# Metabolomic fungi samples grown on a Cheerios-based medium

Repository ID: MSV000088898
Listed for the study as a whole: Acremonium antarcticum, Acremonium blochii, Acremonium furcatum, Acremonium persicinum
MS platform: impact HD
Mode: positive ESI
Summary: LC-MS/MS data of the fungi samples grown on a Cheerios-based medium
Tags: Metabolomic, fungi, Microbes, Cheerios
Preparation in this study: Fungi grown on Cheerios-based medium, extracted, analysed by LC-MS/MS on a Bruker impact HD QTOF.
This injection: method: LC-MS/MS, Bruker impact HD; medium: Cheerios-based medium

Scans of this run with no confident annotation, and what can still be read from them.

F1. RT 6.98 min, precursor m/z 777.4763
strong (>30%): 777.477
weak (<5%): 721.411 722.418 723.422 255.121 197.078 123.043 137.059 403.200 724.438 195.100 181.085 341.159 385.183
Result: Losses from the precursor: C4H8 to 721.411.

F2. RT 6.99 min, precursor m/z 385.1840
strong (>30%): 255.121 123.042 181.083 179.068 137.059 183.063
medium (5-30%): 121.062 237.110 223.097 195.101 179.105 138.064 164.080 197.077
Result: Ion formula probably C17H30NaO8+. Confidence 0.60.
Annotated peaks: m/z 121.062 C6H10NaO+ | m/z 179.068 C8H12NaO3+ | m/z 179.105 C9H16NaO2+ | m/z 181.083 C8H14NaO3+ | m/z 183.063 C7H12NaO4+ | m/z 255.121 C11H20NaO5+

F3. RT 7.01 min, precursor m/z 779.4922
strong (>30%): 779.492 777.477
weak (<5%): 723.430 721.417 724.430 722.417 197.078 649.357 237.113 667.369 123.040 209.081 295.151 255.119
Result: Ion formula probably C43H71O12+. Another ion of the same compound would help confirm this.
